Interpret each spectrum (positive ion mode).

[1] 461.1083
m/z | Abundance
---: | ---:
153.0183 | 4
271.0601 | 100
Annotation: [M+H]+ of C22H20O11; a weak lead is Apigenin 7-O-methylglucuronide, COC(=O)C1OC(Oc2cc(O)c3c(=O)cc(-c4ccc(O)cc4)oc3c2)C(O)C(O)C1O or something close to it. (p = 0.52). Energy setting: 27.5.
Peaks: 153.0183 = C7H5O4+; 271.0601 = C15H11O5+
Structure candidates for C22H20O11 [M+H]+, most likely first: 0.13 Apigenin 7-O-methylglucuronide, COC(=O)C1OC(Oc2cc(O)c3c(=O)cc(-c4ccc(O)cc4)oc3c2)C(O)C(O)C1O; 0.87 something else

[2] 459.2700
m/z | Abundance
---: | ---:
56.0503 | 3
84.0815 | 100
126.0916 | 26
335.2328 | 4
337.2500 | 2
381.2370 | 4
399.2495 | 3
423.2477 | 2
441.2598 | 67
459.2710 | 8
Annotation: C22H39N2O8+; most likely C22H38N2O8 as [M+H]+. No structure assigned. (p = 0.84). Energy setting: 27.5.
Peaks: 84.0815 = C5H10N+; 126.0916 = C7H12NO+; 441.2598 = C22H37N2O7+ (loss of H2O); 459.2710 = C22H39N2O8+ precursor

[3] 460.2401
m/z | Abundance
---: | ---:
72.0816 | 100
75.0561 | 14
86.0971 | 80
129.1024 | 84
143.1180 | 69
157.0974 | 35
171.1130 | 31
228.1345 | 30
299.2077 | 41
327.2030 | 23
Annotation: Tentative composition C19H34N5O8+. (p = 0.61). Energy setting: 27.5.
Peaks: 72.0816 = C4H10N+; 75.0561 = C2H7N2O+; 86.0971 = C5H12N+; 129.1024 = C6H13N2O+; 143.1180 = C7H15N2O+; 157.0974 = C7H13N2O2+; 171.1130 = C8H15N2O2+; 228.1345 = C10H18N3O3+
Structure candidates for C19H33N5O8 [M+H]+, most likely first: 0.13 CCC(C)C(NC(=O)CN)C(=O)NCC(=O)NC(C(=O)NC(CC(=O)O)C(=O)O)C(C)C (in silico); 0.87 something else

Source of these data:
Study organism: Broussonetia papyrifera
Mass spectrometer: Q Exactive
Dataset: Reference metabolome of Broussonetia papyrifera, several tissues, redundant spectra removed
